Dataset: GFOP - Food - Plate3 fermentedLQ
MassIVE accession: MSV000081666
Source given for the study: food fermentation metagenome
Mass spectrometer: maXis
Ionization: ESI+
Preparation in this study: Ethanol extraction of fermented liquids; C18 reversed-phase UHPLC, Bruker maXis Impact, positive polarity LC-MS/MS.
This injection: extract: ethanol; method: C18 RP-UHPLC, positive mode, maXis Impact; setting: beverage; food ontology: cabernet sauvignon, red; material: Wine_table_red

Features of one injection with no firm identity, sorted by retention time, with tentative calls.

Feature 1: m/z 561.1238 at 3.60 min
399.0717 <999> "C20H15O9+ (loss of C4H11NaO5)"; 400.0742 <230>; 207.0640 <142> "C9H12NaO4+"; 305.1353 <104>; 163.0771 <71>;
559.2780 <71>; 333.1306 <64> "C16H22NaO6+"; 213.1252 <61> "C13H18NaO+"; 185.0435 <61> "C6H10NaO5+"; 262.1274 <56>;
204.0747 <56>; 297.1091 <51>; 287.1254 <50> "C15H20NaO4+"; 207.1040 <48>; 311.1293 <47> "C19H19O4+";
365.1294 <45>; 137.0603 <44> "C8H9O2+"; 181.0911 <44>
Call: Tentative composition C24H26NaO14+.

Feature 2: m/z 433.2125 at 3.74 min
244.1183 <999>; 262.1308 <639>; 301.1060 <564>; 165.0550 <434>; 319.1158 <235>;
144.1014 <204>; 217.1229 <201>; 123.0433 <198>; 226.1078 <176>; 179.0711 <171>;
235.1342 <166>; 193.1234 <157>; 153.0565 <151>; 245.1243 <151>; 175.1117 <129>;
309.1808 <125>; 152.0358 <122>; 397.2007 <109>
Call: Formula: undetermined. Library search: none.

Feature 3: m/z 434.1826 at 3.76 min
165.0553 <999> "C9H9O3+"; 301.1076 <835> "C17H17O5+ (loss of C5H11NO3)"; 319.1178 <389> "C17H19O6+ (loss of C5H9NO2)"; 123.0446 <255> "C7H7O2+"; 179.0705 <165> "C10H11O3+";
153.0546 <150> "C8H9O3+"; 149.0611 <139> "C9H9O2+"; 302.1108 <138>; 166.0587 <121>; 320.1224 <93>;
227.0888 <89>; 244.1186 <49> "C11H18NO5+ (loss of C11H10O3)"; 131.0486 <48> "C9H7O+"; 262.1280 <45>; 191.0711 <44> "C11H11O3+";
303.1142 <26>; 309.1817 <26>; 313.0739 <25>
Call: Tentative composition C22H28NO8+.

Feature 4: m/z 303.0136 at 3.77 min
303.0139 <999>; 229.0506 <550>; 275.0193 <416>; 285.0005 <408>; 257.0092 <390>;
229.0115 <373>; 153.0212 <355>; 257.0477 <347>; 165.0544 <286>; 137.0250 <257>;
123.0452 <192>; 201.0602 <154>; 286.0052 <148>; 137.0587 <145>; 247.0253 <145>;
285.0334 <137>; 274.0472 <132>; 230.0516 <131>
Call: The ion is C14H7O8+.

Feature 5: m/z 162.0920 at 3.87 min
144.0810 <999> "C10H10N+ (loss of H2O)"; 143.0736 <562> "C10H9N+•"; 117.0668 <182>; 115.0549 <164> "C9H7+ (loss of CH5NO)"; 155.0615 <156>;
145.0854 <114>; 130.0646 <99> "C9H8N+ indolylmethyl (quinolinium)"; 89.0403 <90>; 116.0556 <53>; 142.0649 <52>;
118.0683 <50>; 135.0448 <47>; 91.0558 <47>; 145.0649 <47> "C10H9O+ (loss of NH3)"; 128.0587 <35>;
117.0353 <30>; 127.0555 <28>; 105.0472 <27>
Call: [M+H]+ of C10H11NO, probably Indole-3-ethanol, OCCc1c[nH]c2ccccc12. Likely class: Indoles and derivatives.
Ranked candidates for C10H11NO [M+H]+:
- Indole-3-ethanol, OCCc1c[nH]c2ccccc12, p=0.76
- other, p=0.24

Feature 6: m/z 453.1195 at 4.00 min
191.0343 <999> "C10H7O4+"; 259.0604 <264> "C14H11O5+ (loss of C10H10O4)"; 301.0728 <237> "C16H13O6+ (loss of C8H8O3)"; 137.0249 <198>; 288.0582 <151>;
123.0445 <146> "C7H7O2+"; 287.0569 <114> "C15H11O6+ (loss of C9H10O3)"; 192.0361 <102>; 216.1245 <86>; 411.1103 <76> "C22H19O8+ (loss of C2H2O)";
147.0417 <75>; 163.0389 <72> "C9H7O3+"; 221.0433 <70>; 165.0547 <62> "C9H9O3+"; 343.0837 <51> "C18H15O7+ (loss of C6H6O2)";
313.0737 <50>; 179.0345 <46> "C9H7O4+"; 179.0720 <46>
Call: [M+H]+ of C24H20O9; best candidate, uncertain: Cinchonain-Ib, O=C1CC(c2ccc(O)c(O)c2)c2c(cc(O)c3c2OC(c2ccc(O)c(O)c2)C(O)C3)O1. Likely class: Flavonoids.
Ranked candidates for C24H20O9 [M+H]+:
- Cinchonain-Ib, O=C1CC(c2ccc(O)c(O)c2)c2c(cc(O)c3c2OC(c2ccc(O)c(O)c2)C(O)C3)O1, p=0.64
- cinchonain Id, O=C1CC(c2ccc(O)c(O)c2)c2c(O)cc3c(c2O1)CC(O)C(c1ccc(O)c(O)c1)O3, p=0.05
- O=C1CC(c2ccc(O)c(O)c2)c2c(cc3c(c2O)CC(O)C(c2ccc(O)c(O)c2)O3)O1, p=0.04
- other, p=0.27

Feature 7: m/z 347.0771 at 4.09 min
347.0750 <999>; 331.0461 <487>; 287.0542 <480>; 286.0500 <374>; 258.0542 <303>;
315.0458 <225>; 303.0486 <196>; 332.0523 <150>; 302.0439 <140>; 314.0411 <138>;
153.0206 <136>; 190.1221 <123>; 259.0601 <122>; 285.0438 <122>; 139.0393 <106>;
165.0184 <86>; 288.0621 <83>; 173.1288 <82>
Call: Low-mass fragments fit 139.0393 C7H7O3+. Formula: undetermined. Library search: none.

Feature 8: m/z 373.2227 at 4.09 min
151.0400 <999> "C8H7O3+"; 109.1023 <595> "C8H13+"; 135.1179 <530> "C10H15+"; 193.1598 <480> "C13H21O+ (loss of C6H12O6)"; 175.1486 <277> "C13H19+ (loss of C6H14O7)";
211.1693 <259> "C13H23O2+ (loss of C6H10O5)"; 133.1027 <228>; 137.0983 <225>; 151.1475 <176>; 152.0399 <91>;
123.0817 <85> "C8H11O+"; 119.0854 <80> "C9H11+"; 167.0705 <73> "C9H11O3+"; 151.1124 <72> "C10H15O+"; 279.0691 <70>;
153.1281 <69> "C10H17O+"; 139.1118 <67> "C9H15O+"; 165.1649 <67> "C12H21+"
Call: C19H33O7+; most likely C19H32O7 as [M+H]+. No structure assigned.

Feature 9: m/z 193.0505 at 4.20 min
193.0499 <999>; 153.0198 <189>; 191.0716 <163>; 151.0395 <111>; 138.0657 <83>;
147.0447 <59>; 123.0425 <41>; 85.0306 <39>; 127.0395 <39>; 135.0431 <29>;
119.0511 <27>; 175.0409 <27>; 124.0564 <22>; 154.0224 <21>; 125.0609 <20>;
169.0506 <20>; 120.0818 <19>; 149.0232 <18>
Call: Losses from the precursor: H2O to 175.0409, C2H2O to 151.0395, CH2O2 to 147.0447, C2H2O3 to 119.0511. Low-mass fragments fit 127.0395 C6H7O3+. Formula: undetermined. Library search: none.

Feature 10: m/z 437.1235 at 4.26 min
191.0342 <999> "C10H7O4+"; 123.0447 <237> "C7H7O2+"; 147.0441 <185> "C9H7O2+"; 243.0674 <148>; 212.1298 <127>;
395.1123 <125> "C22H19O7+ (loss of C2H2O)"; 181.0523 <110>; 285.0763 <107> "C16H13O5+ (loss of C8H8O3)"; 192.0375 <104>; 351.2313 <88>;
230.1376 <82>; 273.0759 <75> "C15H13O5+ (loss of C9H8O3)"; 167.0734 <66>; 207.0643 <66>; 189.0571 <58>;
299.2344 <52>; 343.0759 <51>; 286.1685 <49>
Call: C24H21O8+; most likely C24H20O8 as [M+H]+. No structure assigned. Likely class: Flavonoids. A better scan would help confirm this.
Ranked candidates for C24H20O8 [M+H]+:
- O=C1CC(c2ccc(O)cc2)c2c(cc(O)c3c2OC(c2ccc(O)c(O)c2)C(O)C3)O1, p=0.29
- O=C1CC(c2ccc(O)cc2)c2c(O)cc3c(c2O1)CC(O)C(c1ccc(O)c(O)c1)O3 (in silico), p=0.08
- other, p=0.63

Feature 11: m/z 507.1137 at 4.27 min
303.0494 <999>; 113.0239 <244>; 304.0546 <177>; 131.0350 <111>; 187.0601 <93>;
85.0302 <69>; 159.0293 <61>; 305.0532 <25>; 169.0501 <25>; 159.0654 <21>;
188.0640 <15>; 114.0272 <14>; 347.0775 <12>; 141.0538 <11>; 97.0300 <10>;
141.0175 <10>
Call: The ion is C23H23O13+.

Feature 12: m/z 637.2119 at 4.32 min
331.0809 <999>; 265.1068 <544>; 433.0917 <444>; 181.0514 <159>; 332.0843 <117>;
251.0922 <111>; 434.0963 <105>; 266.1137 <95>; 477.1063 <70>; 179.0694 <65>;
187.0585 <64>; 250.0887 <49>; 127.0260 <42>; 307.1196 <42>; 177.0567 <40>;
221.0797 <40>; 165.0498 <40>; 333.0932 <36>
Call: Formula: undetermined. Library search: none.

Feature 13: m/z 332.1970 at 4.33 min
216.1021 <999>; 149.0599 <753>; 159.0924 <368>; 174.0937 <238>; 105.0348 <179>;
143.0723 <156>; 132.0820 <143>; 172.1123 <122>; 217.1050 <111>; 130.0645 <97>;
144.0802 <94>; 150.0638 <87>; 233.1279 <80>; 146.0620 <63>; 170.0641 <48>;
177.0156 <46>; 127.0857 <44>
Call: Low-mass fragments fit 172.1123 C12H14N+, 159.0924 C10H11N2+. Possible markers: 159.0924 (tryptophan immonium). Tentative formulas, best first: C18H26N3O3+ 0.24. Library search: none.

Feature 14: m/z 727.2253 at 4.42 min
147.0448 <999> "C9H7O2+"; 251.0920 <450> "C13H15O5+"; 331.0806 <218>; 165.0559 <125> "C9H9O3+"; 252.0957 <123>;
181.0506 <103> "C9H9O4+"; 148.0470 <100>; 524.1617 <96>; 711.1730 <86>; 237.0751 <85>;
523.1599 <82> "C28H27O10+"; 291.0914 <64>; 309.0953 <60>; 332.0825 <56>; 477.1259 <53> "C19H25O14+";
292.0874 <44>; 207.0665 <43> "C11H11O4+"; 478.1152 <37>
Call: C36H39O16+; most likely C36H38O16 as [M+H]+. No structure assigned.

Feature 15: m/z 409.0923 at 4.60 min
409.0927 <999> "C22H17O8+ precursor"; 393.0611 <549> "C21H13O8+ (loss of CH4)"; 394.0652 <242>; 348.0641 <140> "C20H12O6+•"; 365.0657 <85> "C20H13O7+ (loss of C2H4O)";
364.0577 <57> "C20H12O7+•"; 379.0470 <48> "C20H11O8+ (loss of C2H6)"; 351.0508 <44> "C19H11O7+ (loss of C3H6O)"; 395.0695 <43>; 349.0680 <34>;
336.0645 <27>; 366.0708 <24>; 257.0430 <22>; 380.0527 <18>; 377.0682 <14>;
256.0374 <14>; 321.0722 <13>; 320.0714 <12>
Call: C22H17O8+; most likely C22H16O8 as [M+H]+. No structure assigned.
Ranked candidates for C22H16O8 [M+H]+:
- COc1cc2oc3c(c2cc1OC)C(=O)c1oc2cc(OC)c(OC)cc2c1C3=O, p=0.15
- other, p=0.85
